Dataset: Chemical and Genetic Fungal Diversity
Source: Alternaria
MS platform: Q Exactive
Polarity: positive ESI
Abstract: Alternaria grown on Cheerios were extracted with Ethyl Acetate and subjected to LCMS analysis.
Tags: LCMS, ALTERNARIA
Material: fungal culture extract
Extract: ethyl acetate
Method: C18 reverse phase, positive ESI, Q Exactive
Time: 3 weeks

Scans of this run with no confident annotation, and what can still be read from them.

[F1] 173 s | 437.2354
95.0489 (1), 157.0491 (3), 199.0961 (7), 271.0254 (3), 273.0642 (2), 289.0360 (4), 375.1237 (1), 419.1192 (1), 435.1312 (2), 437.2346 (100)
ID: Low-mass fragments fit 157.0491 C7H9O4+, 95.0489 C6H7O+. No confident formula. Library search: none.

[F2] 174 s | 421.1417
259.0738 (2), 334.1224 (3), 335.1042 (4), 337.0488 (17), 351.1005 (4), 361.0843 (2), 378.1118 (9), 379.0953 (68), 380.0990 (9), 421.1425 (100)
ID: Losses from the precursor: C3H6 to 379.0953. Ranked ion formulas (unconfirmed): C20H25N2O6S+ 0.68. If right, neutral C20H24N2O6S, [M+H]+. If C20H25N2O6S+: peaks explained: 379.0953 C17H19N2O6S+, 351.1005 C16H19N2O5S+, 337.0488 C14H13N2O6S+, 335.1042 C16H19N2O4S+. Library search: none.

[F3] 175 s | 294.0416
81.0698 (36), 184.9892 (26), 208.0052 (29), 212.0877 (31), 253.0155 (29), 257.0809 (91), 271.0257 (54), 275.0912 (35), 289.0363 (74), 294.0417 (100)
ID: Low-mass fragments fit 81.0698 C6H9+. No confident formula. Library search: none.

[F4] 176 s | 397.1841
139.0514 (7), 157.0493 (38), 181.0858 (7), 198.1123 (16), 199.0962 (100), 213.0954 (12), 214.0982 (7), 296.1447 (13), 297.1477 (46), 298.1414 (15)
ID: Best ion formula, uncertain: C20H29O8+. Estimated probability 0.77.
Peak assignments: 298.1414 = C15H22O6+•; 297.1477 = C19H21O3+ (loss of CH8O5); 199.0962 = C10H15O4+ (loss of C10H14O4); 181.0858 = C10H13O3+; 157.0493 = C7H9O4+

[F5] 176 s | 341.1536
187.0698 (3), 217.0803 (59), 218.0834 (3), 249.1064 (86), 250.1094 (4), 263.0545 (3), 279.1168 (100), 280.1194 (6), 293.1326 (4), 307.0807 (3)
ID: C11H22N6NaO5+; most likely C11H22N6O5 as [M+Na]+. No structure assigned. Estimated probability 0.77.
Structure candidates for C11H22N6O5 [M+Na]+, most likely first: COCNc1nc(N(CO)COC)nc(N(CO)COC)n1 20%; COCN(CO)c1nc(NCO)nc(N(COC)COC)n1 17%; none of these 63%
Peak assignments: 279.1168 = C9H16N6NaO3+ (loss of C2H6O2); 249.1064 = C8H14N6NaO2+ (loss of C3H8O3); 217.0803 = C6H11N5O4+•

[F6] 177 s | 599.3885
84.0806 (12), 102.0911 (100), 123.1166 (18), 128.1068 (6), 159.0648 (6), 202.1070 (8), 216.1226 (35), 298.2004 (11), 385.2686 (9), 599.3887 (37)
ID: Ranked ion formulas (unconfirmed): C31H55N2O9+ 0.63. If C31H55N2O9+: assigned ions: 385.2686 C20H37N2O5+, 298.2004 C16H28NO4+, 216.1226 C10H18NO4+, 202.1070 C9H16NO4+, 159.0648 C7H11O4+, 128.1068 C7H14NO+, 123.1166 C9H15+, 102.0911 C5H12NO+, 84.0806 C5H10N+. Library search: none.

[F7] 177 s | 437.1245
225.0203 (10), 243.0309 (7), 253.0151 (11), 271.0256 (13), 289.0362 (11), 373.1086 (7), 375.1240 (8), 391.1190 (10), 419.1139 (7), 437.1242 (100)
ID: Losses from the precursor: H2O to 419.1139, CH2O2 to 391.1190, CH2O2 + H2O to 373.1086. Ranked ion formulas (unconfirmed): C24H22ClN2O4+ 0.27; C23H22N2O5P+ 0.18. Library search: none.

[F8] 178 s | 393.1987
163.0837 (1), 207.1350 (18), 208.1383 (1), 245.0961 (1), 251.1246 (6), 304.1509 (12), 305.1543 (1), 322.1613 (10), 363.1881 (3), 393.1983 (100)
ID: Best ion formula, uncertain: C18H30N2NaO6+. Estimated probability 0.82.
Peak assignments: 393.1983 = C18H30N2NaO6+ precursor; 363.1881 = C17H28N2NaO5+ (loss of CH2O); 322.1613 = C15H25NNaO5+ (loss of C3H5NO); 304.1509 = C15H23NNaO4+ (loss of C3H7NO2); 251.1246 = C12H20NaO4+ (loss of C6H10N2O2); 207.1350 = C11H20NaO2+ (loss of C7H10N2O4); 163.0837 = C7H12N2NaO+

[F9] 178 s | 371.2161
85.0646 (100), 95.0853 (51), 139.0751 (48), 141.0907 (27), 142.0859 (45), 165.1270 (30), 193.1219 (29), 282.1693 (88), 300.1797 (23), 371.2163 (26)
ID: Best ion formula, uncertain: C18H31N2O6+. Another ion of the same compound would help confirm this. Estimated probability 0.71.
Peak assignments: 371.2163 = C18H31N2O6+ precursor; 300.1797 = C15H26NO5+ (loss of C3H5NO); 282.1693 = C15H24NO4+ (loss of C3H7NO2); 193.1219 = C12H17O2+ (loss of C6H14N2O4); 165.1270 = C11H17O+; 142.0859 = C7H12NO2+; 141.0907 = C8H13O2+; 139.0751 = C8H11O2+; 95.0853 = C7H11+; 85.0646 = C5H9O+

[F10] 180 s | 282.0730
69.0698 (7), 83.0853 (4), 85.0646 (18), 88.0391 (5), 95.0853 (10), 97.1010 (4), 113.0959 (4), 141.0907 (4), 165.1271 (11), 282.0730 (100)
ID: Best ion formula, uncertain: C14H13NNaO4+. Another ion of the same compound would help confirm this.

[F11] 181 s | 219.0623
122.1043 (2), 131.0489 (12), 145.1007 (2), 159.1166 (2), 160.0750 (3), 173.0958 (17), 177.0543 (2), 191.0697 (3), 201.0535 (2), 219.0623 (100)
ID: Composition C10H12NaO4+; not identified further. Another ion of the same compound would help confirm this.

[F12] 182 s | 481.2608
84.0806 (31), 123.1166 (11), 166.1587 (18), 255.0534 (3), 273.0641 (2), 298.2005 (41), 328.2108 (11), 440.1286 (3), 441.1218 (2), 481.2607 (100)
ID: Low-mass fragments fit 166.1587 C11H20N+, 123.1166 C9H15+, 84.0806 C5H10N+. Commonly read as 84.0806 (lysine or pipecolate immonium), though other structures fit. No confident formula. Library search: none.

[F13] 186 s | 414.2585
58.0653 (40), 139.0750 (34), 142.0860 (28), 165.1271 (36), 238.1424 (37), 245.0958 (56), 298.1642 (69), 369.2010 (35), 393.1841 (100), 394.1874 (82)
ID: Losses from the precursor: C2H7N to 369.2010. Low-mass fragments fit 165.1271 C11H17O+, 142.0860 C7H12NO2+, 58.0653 C3H8N+. No confident formula. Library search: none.

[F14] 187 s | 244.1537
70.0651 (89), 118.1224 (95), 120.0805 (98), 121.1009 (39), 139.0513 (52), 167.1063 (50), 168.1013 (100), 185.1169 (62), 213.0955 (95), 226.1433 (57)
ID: Best ion formula, uncertain: C12H22NO4+. Estimated probability 0.59.
Peak assignments: 226.1433 = C12H20NO3+ (loss of H2O); 185.1169 = C10H17O3+ (loss of C2H5NO); 168.1013 = C9H14NO2+ (loss of C3H8O2); 167.1063 = C10H15O2+ (loss of C2H7NO2); 120.0805 = C8H10N+ (loss of C4H12O4); 118.1224 = C6H16NO+ (loss of C6H6O3); 70.0651 = C4H8N+ (loss of C8H14O4)

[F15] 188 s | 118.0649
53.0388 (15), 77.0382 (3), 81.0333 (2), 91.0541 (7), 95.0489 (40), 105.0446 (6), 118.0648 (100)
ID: Best ion formula, uncertain: C8H8N+.

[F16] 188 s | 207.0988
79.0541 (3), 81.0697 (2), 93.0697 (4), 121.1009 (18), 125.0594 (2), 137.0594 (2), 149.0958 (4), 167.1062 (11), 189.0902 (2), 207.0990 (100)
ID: Best ion formula, uncertain: C10H16NaO3+. Estimated probability 0.81.
Peak assignments: 207.0990 = C10H16NaO3+ precursor; 167.1062 = C10H15O2+ (loss of HNaO); 149.0958 = C10H13O+ (loss of H3NaO2); 137.0594 = C8H9O2+ (loss of C2H7NaO); 125.0594 = C7H9O2+ (loss of C3H7NaO); 93.0697 = C7H9+ (loss of C3H7NaO3); 81.0697 = C6H9+ (loss of C4H7NaO3); 79.0541 = C6H7+ (loss of C4H9NaO3)

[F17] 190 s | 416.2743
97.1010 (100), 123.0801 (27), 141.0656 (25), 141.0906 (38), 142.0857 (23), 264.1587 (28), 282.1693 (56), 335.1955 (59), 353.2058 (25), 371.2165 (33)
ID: Losses from the precursor: C2H7N to 371.2165. Ranked ion formulas (unconfirmed): C20H38N3O6+ 0.54. If right, neutral C20H37N3O6, [M+H]+. If C20H38N3O6+: assigned ions: 371.2165 C18H31N2O6+, 353.2058 C18H29N2O5+, 335.1955 C18H27N2O4+, 282.1693 C15H24NO4+, 142.0857 C7H12NO2+, 141.0906 C8H13O2+, 141.0656 C6H9N2O2+, 123.0801 C8H11O+, 97.1010 C7H13+. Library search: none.

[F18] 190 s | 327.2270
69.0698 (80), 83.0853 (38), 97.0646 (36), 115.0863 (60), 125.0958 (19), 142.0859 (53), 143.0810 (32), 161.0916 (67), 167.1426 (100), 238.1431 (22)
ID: Best ion formula, uncertain: C17H31N2O4+. Estimated probability 0.56.
Peak assignments: 238.1431 = C13H20NO3+ (loss of C4H11NO); 167.1426 = C11H19O+ (loss of C6H12N2O3); 161.0916 = C6H13N2O3+ (loss of C11H18O); 143.0810 = C6H11N2O2+ (loss of C11H20O2); 142.0859 = C7H12NO2+ (loss of C10H19NO2); 125.0958 = C8H13O+; 115.0863 = C5H11N2O+; 97.0646 = C6H9O+; 83.0853 = C6H11+; 69.0698 = C5H9+

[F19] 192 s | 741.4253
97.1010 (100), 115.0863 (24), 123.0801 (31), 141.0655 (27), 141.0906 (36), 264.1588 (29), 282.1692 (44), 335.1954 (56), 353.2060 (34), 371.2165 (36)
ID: Low-mass fragments fit 141.0906 C8H13O2+, 141.0655 C6H9N2O2+, 123.0801 C8H11O+, 115.0863 C5H11N2O+, 97.1010 C7H13+. Ranked ion formulas (unconfirmed): C36H61N4O12+ 0.15. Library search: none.

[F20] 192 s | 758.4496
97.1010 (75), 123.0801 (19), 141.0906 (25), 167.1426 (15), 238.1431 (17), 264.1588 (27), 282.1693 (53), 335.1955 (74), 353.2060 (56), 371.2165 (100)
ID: Low-mass fragments fit 167.1426 C11H19O+, 141.0906 C8H13O2+, 123.0801 C8H11O+, 97.1010 C7H13+. No confident formula. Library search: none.

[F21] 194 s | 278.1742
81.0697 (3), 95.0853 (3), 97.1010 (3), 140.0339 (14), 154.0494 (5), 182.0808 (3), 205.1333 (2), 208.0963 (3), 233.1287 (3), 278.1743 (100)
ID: C16H24NO3+; most likely C16H23NO3 as [M+H]+. No structure assigned. Estimated probability 0.88.
Structure candidates for C16H23NO3 [M+H]+, most likely first: Cordypyridone B, C=CC1(C)CC(C)CC(C)C1c1c(O)ccn(O)c1=O 33%; CC1CC(C)C2c3c(ccn(O)c3=O)OC(C)C2(C)C1 16%; C=CCC1CC(C)CC(C)C1c1c(O)ccn(O)c1=O 12%; Hypocrellutin A, CC1CC(C)C2c3c(ccn(O)c3=O)OC(C)(C1)C2C 10%; none of these 29%
Peak assignments: 278.1743 = C16H24NO3+ precursor; 208.0963 = C11H14NO3+ (loss of C5H10); 182.0808 = C9H12NO3+ (loss of C7H12); 154.0494 = C7H8NO3+ (loss of C9H16); 140.0339 = C6H6NO3+ (loss of C10H18); 97.1010 = C7H13+ (loss of C9H11NO3); 95.0853 = C7H11+ (loss of C9H13NO3); 81.0697 = C6H9+ (loss of C10H15NO3)

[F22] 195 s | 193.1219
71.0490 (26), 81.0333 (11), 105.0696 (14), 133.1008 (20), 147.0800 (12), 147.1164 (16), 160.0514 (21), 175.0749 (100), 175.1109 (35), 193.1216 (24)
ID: Composition C12H17O2+; not identified further. Estimated probability 1.00.
Peak assignments: 193.1216 = C12H17O2+ precursor; 175.1109 = C12H15O+ (loss of H2O); 147.1164 = C11H15+ (loss of CH2O2); 147.0800 = C10H11O+ (loss of C2H6O); 133.1008 = C10H13+ (loss of C2H4O2); 105.0696 = C8H9+ (loss of C4H8O2); 81.0333 = C5H5O+ (loss of C7H12O); 71.0490 = C4H7O+ (loss of C8H10O)

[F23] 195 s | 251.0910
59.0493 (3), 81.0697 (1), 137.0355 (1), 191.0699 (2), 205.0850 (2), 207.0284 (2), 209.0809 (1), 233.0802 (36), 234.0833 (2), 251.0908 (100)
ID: [M+H]+ of C13H14O5, probably Citrinin, CC1=C2C(=COC(C)C2C)C(=O)C(C(=O)O)=C1O. Estimated probability 0.81.
Structure candidates for C13H14O5 [M+H]+, most likely first: Citrinin, CC1=C2C(=COC(C)C2C)C(=O)C(C(=O)O)=C1O 81%; none of these 19%
Peak assignments: 251.0908 = C13H15O5+ precursor; 233.0802 = C13H13O4+ (loss of H2O); 207.0284 = C10H7O5+ (loss of C3H8); 205.0850 = C12H13O3+ (loss of CH2O2); 191.0699 = C11H11O3+ (loss of C2H4O2); 59.0493 = C3H7O+ (loss of C10H8O4)

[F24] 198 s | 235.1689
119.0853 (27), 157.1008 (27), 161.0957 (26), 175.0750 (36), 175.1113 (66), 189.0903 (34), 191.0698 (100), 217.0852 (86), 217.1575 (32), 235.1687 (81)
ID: Composition C15H23O2+; not identified further. Estimated probability 1.00.
Structure candidates for C15H22O2 [M+H]+, most likely first: Valerenic acid, CC(=CC1CCC(C)C2CCC(C)=C12)C(=O)O 11%; none of these 89%
Peak assignments: 235.1687 = C15H23O2+ precursor; 217.1575 = C15H21O+ (loss of H2O); 175.1113 = C12H15O+ (loss of C3H8O); 161.0957 = C11H13O+ (loss of C4H10O); 157.1008 = C12H13+ (loss of C3H10O2); 119.0853 = C9H11+ (loss of C6H12O2)

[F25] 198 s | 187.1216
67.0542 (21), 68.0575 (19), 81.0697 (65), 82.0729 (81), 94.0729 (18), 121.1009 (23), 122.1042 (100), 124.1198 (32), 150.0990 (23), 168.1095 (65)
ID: Low-mass fragments fit 81.0697 C6H9+, 67.0542 C5H7+. No confident formula. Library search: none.

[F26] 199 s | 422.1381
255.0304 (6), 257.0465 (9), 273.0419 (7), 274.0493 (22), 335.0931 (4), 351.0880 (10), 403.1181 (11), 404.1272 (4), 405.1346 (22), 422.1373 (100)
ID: Probably not a sample metabolite as such: iron adduct ion, FeC17H33NO5Cl+. Estimated probability 0.76.

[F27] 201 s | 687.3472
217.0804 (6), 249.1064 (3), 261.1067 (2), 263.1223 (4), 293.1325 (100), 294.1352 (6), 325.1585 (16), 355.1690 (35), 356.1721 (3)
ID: Tentatively COCN(COC)c1nc(NCO)nc(N(COC)COC)n1 or a related isomer (C12H24N6O5, [2M+Na]+). Another ion of the same compound would help confirm this. Estimated probability 0.51.
Peak assignments: 217.0804 = C7H10N6NaO+

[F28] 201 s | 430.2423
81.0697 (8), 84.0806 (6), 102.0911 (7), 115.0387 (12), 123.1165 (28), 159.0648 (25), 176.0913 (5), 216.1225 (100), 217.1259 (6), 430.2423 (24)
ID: [M+H]+ of C21H35NO8, probably COC(=O)CCC(=O)OCCN1C(C)(C)CC(OC(=O)CCC(=O)OC)CC1(C)C. Estimated probability 0.78.
Structure candidates for C21H35NO8 [M+H]+, most likely first: COC(=O)CCC(=O)OCCN1C(C)(C)CC(OC(=O)CCC(=O)OC)CC1(C)C 78%; none of these 22%
Peak assignments: 430.2423 = C21H36NO8+ precursor; 216.1225 = C10H18NO4+; 176.0913 = C7H14NO4+; 159.0648 = C7H11O4+ from *CCOC(=O)CCC(=O)OC; 123.1165 = C9H15+; 115.0387 = C5H7O3+ from *C(=O)CCC(=O)OC; 102.0911 = C5H12NO+; 84.0806 = C5H10N+ tetrahydropyridinium (piperidine type); 81.0697 = C6H9+

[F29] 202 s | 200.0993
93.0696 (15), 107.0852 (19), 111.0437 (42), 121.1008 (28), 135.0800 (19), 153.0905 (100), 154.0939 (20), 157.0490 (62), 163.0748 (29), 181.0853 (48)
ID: C10H15O4+; most likely C10H14O4 as [M+H]+. No structure assigned. What was isolated is the M+1 isotope of that ion. Estimated probability 0.92.

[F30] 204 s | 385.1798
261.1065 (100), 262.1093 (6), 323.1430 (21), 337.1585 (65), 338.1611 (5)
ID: Best ion formula, uncertain: C13H26N6NaO6+. Estimated probability 0.67.
Structure candidates for C13H26N6O6 [M+Na]+, most likely first: COCN(COC)c1nc(N(CO)CO)nc(N(COC)COC)n1 32%; COCN(CO)c1nc(N(CO)COC)nc(N(COC)COC)n1 12%; none of these 56%
Peak assignments: 337.1585 = C12H22N6NaO4+ (loss of CH4O2); 323.1430 = C11H20N6NaO4+ (loss of C2H6O2); 261.1065 = C8H15N5O5+•
